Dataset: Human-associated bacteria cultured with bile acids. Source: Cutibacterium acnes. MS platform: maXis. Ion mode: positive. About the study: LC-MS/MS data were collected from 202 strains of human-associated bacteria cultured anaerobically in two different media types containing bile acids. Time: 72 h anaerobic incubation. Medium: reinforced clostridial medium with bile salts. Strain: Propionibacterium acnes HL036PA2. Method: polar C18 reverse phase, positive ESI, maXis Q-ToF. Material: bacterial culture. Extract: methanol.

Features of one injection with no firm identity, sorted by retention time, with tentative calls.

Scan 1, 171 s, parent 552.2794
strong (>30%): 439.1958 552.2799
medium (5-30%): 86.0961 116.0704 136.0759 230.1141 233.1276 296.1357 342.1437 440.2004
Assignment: Tentatively CCC(C)C(NC(=O)C1CCCN1C(=O)C(Cc1ccccc1)NC(=O)C1CCCN1C(=O)CN)C(=O)O or a related isomer (C27H39N5O6, [M+Na]+).
Ranked candidates for C27H39N5O6 [M+Na]+: CCC(C)C(NC(=O)C1CCCN1C(=O)C(Cc1ccccc1)NC(=O)C1CCCN1C(=O)CN)C(=O)O: 0.11; CC(C)CC(NC(=O)C1CCCN1C(=O)C(Cc1ccccc1)NC(=O)C1CCCN1C(=O)CN)C(=O)O: 0.05; something else: 0.84
Annotated peaks: 86.0961 C5H12N+; 116.0704 C5H10NO2+; 136.0759 C8H10NO+; 233.1276 C13H17N2O2+; 552.2799 C27H39N5NaO6+ precursor

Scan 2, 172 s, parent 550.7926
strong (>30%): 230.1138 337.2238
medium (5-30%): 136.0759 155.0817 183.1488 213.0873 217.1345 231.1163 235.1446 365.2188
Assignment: Low-mass fragments fit 136.0759 C8H10NO+. Commonly read as 136.0759 (tyrosine immonium), though other structures fit.

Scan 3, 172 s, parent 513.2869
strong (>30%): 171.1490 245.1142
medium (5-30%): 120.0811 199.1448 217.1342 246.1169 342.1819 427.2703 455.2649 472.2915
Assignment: Low-mass fragments fit 120.0811 C8H10N+.

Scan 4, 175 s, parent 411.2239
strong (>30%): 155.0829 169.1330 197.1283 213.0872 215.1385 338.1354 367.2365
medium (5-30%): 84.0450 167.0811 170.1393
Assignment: Ion formula probably C19H31N4O6+. This scan alone may not settle the call.
Annotated peaks: 84.0450 C4H6NO+; 167.0811 C8H11N2O2+; 169.1330 C9H17N2O+; 197.1283 C10H17N2O2+; 213.0872 C9H13N2O4+ (loss of C10H18N2O2); 215.1385 C10H19N2O3+ (loss of C9H12N2O3); 338.1354 C15H20N3O6+ (loss of C4H11N)

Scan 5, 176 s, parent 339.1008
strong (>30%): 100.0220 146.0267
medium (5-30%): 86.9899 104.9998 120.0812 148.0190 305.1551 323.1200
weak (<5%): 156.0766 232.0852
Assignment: Ion formula probably C15H19N2O5S+.
Annotated peaks: 86.9899 C3H3OS+; 100.0220 C4H6NS+; 104.9998 C3H5O2S+; 120.0812 C8H10N+; 146.0267 C5H8NO2S+ (loss of C10H11NO3)

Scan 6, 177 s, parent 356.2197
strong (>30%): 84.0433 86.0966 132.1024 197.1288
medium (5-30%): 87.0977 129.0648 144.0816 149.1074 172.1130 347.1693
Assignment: Ion formula probably C17H30N3O5+. This scan alone may not settle the call.
Annotated peaks: 86.0966 C5H12N+; 132.1024 C6H14NO2+; 144.0816 C10H10N+; 149.1074 C9H13N2+; 172.1130 C12H14N+ (loss of C5H16N2O5); 197.1288 C10H17N2O2+ (loss of C7H13NO3)

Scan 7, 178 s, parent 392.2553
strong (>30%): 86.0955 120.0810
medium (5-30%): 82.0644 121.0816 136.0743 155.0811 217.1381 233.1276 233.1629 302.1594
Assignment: Ion C21H34N3O4+, likely [M+H]+ of C21H33N3O4; structure open.
Ranked candidates for C21H33N3O4 [M+H]+: Leu-Phe-Leu, CC(C)CC(N)C(=O)NC(Cc1ccccc1)C(=O)NC(CC(C)C)C(=O)O: 0.10; Phe-Ile-Ile, CCC(C)C(NC(=O)C(NC(=O)C(N)Cc1ccccc1)C(C)CC)C(=O)O: 0.08; Ile-Phe-Ile, CCC(C)C(N)C(=O)NC(Cc1ccccc1)C(=O)NC(C(=O)O)C(C)CC: 0.06; Ile-Phe-Leu, CCC(C)C(N)C(=O)NC(Cc1ccccc1)C(=O)NC(CC(C)C)C(=O)O: 0.06; Leu-Phe-Ile, CCC(C)C(NC(=O)C(Cc1ccccc1)NC(=O)C(N)CC(C)C)C(=O)O: 0.05; something else: 0.65
Annotated peaks: 82.0644 C5H8N+; 86.0955 C5H12N+; 120.0810 C8H10N+; 155.0811 C7H11N2O2+; 233.1276 C13H17N2O2+ (loss of C8H17NO2)

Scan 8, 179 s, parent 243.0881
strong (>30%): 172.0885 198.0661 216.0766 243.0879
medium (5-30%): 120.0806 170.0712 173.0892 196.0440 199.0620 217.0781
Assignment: Tentatively lumichrome, Cc1cc2nc3[nH]c(=O)[nH]c(=O)c3nc2cc1C (C12H10N4O2, [M+H]+).

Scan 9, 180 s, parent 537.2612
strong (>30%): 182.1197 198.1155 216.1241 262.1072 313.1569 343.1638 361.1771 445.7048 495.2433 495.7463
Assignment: Formula candidates: C27H41N2O7S+, score 0.10.

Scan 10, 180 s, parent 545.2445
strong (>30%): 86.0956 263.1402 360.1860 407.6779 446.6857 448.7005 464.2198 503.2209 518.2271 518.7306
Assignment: Low-mass fragments fit 86.0956 C5H12N+. Commonly read as 86.0956 (leucine or isoleucine immonium), though other structures fit. Formula candidates: C33H34N2NaO4+, score 0.33.

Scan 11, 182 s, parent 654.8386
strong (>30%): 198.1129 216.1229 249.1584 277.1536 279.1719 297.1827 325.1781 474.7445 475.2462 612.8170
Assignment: Unassigned.

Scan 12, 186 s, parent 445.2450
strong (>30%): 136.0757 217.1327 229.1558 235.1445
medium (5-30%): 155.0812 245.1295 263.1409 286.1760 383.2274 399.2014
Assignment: Precursor loses C2H6O to 399.2014. Formula candidates: C23H33N4O5+, score 0.18.

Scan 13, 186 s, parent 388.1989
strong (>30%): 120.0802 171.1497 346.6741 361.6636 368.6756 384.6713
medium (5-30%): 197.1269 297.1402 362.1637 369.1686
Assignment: Low-mass fragments fit 171.1497 C9H19N2O+, 120.0802 C8H10N+. Commonly read as 120.0802 (phenylalanine immonium), though other structures fit.

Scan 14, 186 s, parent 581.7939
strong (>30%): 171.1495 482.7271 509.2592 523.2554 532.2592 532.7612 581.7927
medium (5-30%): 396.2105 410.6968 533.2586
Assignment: Low-mass fragments fit 171.1495 C9H19N2O+.

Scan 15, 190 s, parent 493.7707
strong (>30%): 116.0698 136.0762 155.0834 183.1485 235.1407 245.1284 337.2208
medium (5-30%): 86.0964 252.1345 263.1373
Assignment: Low-mass fragments fit 136.0762 C8H10NO+, 116.0698 C5H10NO2+, 86.0964 C5H12N+. Commonly read as 136.0762 (tyrosine immonium), 86.0964 (leucine or isoleucine immonium), though other structures fit.

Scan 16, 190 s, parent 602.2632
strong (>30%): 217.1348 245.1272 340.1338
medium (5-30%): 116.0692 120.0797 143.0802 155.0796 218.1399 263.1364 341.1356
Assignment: Ion C29H40N5O7S+, likely [M+H]+ of C29H39N5O7S; structure open. This scan alone may not settle the call.
Ranked candidates for C29H39N5O7S [M+H]+: CSCCC(NC(=O)C1CCC(=O)N1)C(=O)N1CCCC1C(=O)NC(Cc1ccccc1)C(=O)N1CCCC1C(=O)O (in silico): 0.18; something else: 0.82
Annotated peaks: 155.0796 C5H9N5O+•; 217.1348 C13H17N2O+

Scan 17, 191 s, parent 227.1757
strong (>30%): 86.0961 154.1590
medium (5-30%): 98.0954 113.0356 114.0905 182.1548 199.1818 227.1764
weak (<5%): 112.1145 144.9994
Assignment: Ion C12H23N2O2+, likely [M+H]+ of C12H22N2O2; structure open. This scan alone may not settle the call.
Ranked candidates for C12H22N2O2 [M+H]+: Cyclo(L-leucyl-leucyl), CC(C)CC1NC(=O)C(CC(C)C)NC1=O: 0.30; Cyclo-(Leu-Ile), CCC(C)C1N=C(O)C(CC(C)C)N=C1O: 0.09; cyclo(L-isoleucyl-isoleucyl), CCC(C)C1NC(=O)C(C(C)CC)NC1=O: 0.05; something else: 0.56
Annotated peaks: 86.0961 C5H12N+ (loss of C7H11NO2); 98.0954 C6H12N+ (loss of C6H11NO2); 114.0905 C6H12NO+ (loss of C6H11NO); 154.1590 C10H20N+ (loss of C2H3NO2); 182.1548 C11H20NO+ (loss of CH3NO); 227.1764 C12H23N2O2+ precursor

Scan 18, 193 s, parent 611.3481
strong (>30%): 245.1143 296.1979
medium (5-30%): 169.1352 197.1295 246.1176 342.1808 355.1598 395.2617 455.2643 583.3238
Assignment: No annotation.

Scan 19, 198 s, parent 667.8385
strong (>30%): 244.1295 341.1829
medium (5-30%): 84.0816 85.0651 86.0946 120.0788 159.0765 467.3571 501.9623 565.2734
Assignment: Low-mass fragments fit 159.0765 C6H11N2O3+, 85.0651 C5H9O+, 84.0816 C5H10N+. Commonly read as 84.0816 (lysine or pipecolate immonium), though other structures fit.

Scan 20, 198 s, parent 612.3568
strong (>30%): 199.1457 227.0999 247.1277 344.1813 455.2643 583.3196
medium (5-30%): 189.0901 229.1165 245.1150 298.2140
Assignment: No confident match or formula.

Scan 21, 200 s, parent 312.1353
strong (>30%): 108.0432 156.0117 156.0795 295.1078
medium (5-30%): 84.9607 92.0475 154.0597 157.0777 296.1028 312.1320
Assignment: Composition C17H18N3O3+; not identified further. This scan alone may not settle the call.

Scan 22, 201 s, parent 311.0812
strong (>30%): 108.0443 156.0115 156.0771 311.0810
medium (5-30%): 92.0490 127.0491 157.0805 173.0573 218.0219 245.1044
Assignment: Likely Sulfadimethoxine, COc1cc(NS(=O)(=O)c2ccc(N)cc2)nc(OC)n1 (C12H14N4O4S, [M+H]+).
Ranked candidates for C12H14N4O4S [M+H]+: Sulfadimethoxine, COc1cc(NS(=O)(=O)c2ccc(N)cc2)nc(OC)n1: 0.79; sulphamoprine, COc1cc(OC)nc(NS(=O)(=O)c2ccc(N)cc2)n1: 0.09; Sulfadoxine, COc1ncnc(NS(=O)(=O)c2ccc(N)cc2)c1OC: 0.05; something else: 0.07
Annotated peaks: 92.0490 C6H6N+; 108.0443 C6H6NO+; 156.0115 C6H6NO2S+ (loss of C6H9N3O2); 156.0771 C6H10N3O2+ (loss of C6H5NO2S); 173.0573 C9H7N3O+•; 218.0219 C6H8N3O4S+ (loss of C6H7N); 245.1044 C12H13N4O2+ (loss of H2O2S); 311.0810 C12H15N4O4S+ precursor

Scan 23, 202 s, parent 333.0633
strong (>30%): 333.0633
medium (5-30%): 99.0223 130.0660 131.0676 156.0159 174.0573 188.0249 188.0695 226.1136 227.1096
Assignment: Tentatively Sulfadimethoxine, COc1cc(NS(=O)(=O)c2ccc(N)cc2)nc(OC)n1 (C12H14N4O4S, [M+Na]+). Another ion of the same compound would help confirm this.
Annotated peaks: 130.0660 C9H8N+; 188.0249 C7H7N3NaS+ (loss of C5H7NO4); 333.0633 C12H14N4NaO4S+ precursor

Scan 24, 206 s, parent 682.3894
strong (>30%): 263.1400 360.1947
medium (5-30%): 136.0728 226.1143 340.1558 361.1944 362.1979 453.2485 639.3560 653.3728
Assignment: Unassigned.

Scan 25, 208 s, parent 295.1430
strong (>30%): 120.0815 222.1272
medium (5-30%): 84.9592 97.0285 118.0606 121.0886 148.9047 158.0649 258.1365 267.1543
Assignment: Ion C18H19N2O2+, likely [M+H]+ of C18H18N2O2; structure open. This scan alone may not settle the call.
Annotated peaks: 97.0285 C5H5O2+ (loss of C13H14N2); 120.0815 C8H10N+ (loss of C10H9NO2); 121.0886 C8H11N+•; 222.1272 C16H16N+ (loss of C2H3NO2)

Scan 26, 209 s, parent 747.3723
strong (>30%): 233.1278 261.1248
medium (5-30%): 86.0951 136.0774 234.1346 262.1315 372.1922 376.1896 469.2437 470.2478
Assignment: Ion C39H51N6O9+, likely [M+H]+ of C39H50N6O9; structure open.
Annotated peaks: 233.1278 C13H17N2O2+; 261.1248 C14H17N2O3+; 262.1315 C14H18N2O3+•; 372.1922 C20H26N3O4+; 376.1896 C24H26NO3+; 470.2478 C22H36N3O8+

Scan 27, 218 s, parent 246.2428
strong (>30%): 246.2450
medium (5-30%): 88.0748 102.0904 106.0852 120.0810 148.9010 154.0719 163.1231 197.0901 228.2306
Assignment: Low-mass fragments fit 88.0748 C4H10NO+.

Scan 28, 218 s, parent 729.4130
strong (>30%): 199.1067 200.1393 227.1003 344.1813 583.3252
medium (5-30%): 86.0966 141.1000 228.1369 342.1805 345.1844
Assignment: Low-mass fragments fit 86.0966 C5H12N+. Commonly read as 86.0966 (leucine or isoleucine immonium), though other structures fit.

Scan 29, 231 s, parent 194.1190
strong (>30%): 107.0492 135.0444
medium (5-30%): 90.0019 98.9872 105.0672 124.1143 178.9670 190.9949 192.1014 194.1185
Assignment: Ion formula probably C11H16NO2+. This scan alone may not settle the call.
Annotated peaks: 107.0492 C7H7O+ (loss of C4H9NO); 135.0444 C8H7O2+ (loss of C3H9N); 194.1185 C11H16NO2+ precursor

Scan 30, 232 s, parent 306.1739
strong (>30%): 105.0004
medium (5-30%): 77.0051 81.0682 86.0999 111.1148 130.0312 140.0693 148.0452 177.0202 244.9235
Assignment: Ion C14H28NO4S+, likely [M+H]+ of C14H27NO4S; structure open. This scan alone may not settle the call.
Annotated peaks: 77.0051 C2H5OS+; 105.0004 C3H5O2S+; 130.0312 C5H8NOS+ (loss of C9H20O3)

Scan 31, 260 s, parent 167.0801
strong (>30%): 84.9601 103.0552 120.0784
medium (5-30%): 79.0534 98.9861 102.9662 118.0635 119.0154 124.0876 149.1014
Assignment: Low-mass fragments fit 79.0534 C6H7+.

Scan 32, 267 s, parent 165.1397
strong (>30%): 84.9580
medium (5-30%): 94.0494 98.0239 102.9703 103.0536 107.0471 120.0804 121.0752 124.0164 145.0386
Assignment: Low-mass fragments fit 121.0752 C7H9N2+, 120.0804 C8H10N+. Commonly read as 120.0804 (phenylalanine immonium), though other structures fit.

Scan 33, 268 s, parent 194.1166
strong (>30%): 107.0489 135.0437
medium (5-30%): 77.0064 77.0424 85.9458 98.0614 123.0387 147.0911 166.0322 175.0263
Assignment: Composition C11H16NO2+; not identified further. This scan alone may not settle the call.
Annotated peaks: 107.0489 C7H7O+ (loss of C4H9NO); 135.0437 C8H7O2+ (loss of C3H9N)

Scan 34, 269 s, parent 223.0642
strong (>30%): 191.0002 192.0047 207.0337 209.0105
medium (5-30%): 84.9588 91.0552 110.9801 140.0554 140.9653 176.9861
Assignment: Ion formula probably C9H19S3+. This scan alone may not settle the call. Much of the strong signal is not assigned to this ion.
